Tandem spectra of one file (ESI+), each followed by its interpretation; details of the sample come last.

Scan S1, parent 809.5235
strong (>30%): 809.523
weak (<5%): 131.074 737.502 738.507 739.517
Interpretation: Best ion formula, uncertain: C39H78NaO15+. This ion alone may not settle the call. Retention 398 s.
Peak assignments: m/z 737.502 C36H74NaO13+ (C3H4O2 lost); m/z 809.523 C39H78NaO15+ precursor

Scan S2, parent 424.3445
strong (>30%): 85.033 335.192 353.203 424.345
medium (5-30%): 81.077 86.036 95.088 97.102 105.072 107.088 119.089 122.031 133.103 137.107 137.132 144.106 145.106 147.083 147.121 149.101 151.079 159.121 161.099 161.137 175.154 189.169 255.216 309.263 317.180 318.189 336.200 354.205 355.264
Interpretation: Best ion formula, uncertain: C25H46NO4+. Much of the strong signal is not assigned to this ion. Retention 402 s.

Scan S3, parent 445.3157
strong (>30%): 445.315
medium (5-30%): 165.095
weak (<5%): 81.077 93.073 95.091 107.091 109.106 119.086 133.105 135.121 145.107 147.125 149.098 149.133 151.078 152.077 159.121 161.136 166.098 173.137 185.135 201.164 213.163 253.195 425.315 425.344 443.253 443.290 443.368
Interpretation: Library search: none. Formula: undetermined. Retention 403 s.

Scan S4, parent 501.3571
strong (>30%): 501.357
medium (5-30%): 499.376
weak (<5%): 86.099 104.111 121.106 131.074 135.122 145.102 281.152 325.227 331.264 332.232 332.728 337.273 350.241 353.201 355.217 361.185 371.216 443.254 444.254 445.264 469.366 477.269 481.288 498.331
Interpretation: Best ion formula, uncertain: C29H50NaO5+. This ion alone may not settle the call. Retention 411 s.

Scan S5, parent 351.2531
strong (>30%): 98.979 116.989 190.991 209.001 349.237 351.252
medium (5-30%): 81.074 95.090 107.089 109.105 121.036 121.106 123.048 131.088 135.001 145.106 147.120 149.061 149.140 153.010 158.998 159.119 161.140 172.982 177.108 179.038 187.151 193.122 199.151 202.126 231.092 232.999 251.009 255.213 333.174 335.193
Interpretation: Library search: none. Formula: undetermined. Retention 412 s.

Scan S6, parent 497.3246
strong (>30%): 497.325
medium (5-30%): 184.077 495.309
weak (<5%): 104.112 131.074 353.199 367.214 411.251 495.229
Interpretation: Best ion formula, uncertain: C29H46NaO5+. A better scan would help confirm this. Retention 413 s.

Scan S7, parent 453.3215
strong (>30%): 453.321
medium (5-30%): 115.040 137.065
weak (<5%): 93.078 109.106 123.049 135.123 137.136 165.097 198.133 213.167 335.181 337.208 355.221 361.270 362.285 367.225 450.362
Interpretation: Ion formula C24H46NaO6+; adduct and structure open. A better scan would help confirm this. Retention 414 s.

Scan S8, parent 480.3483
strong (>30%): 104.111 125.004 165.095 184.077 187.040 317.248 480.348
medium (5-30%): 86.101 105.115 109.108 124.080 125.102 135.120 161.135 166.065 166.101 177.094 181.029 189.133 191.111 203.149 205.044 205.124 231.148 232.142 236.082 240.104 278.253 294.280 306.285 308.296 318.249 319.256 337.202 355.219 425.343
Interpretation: C24H51NO6P+; most likely C24H50NO6P as [M+H]+. No structure assigned. Retention 414 s.

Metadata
Organism or sample type: Mus musculus
MS platform: impact
Study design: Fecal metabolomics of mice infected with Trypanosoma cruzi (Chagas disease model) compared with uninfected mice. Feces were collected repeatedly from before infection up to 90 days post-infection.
Infection phase: post
Extract: 50% methanol
Latitude and longitude as deposited: 32.84 N, 117.26 W
Time: day 10 post-infection
Health: healthy
Material: feces
Method: LC-MS C18 positive ESI, maXis Impact
Treatment: uninfected control
Tags: Chagas, fecal, Trypanosoma cruzi
Accession: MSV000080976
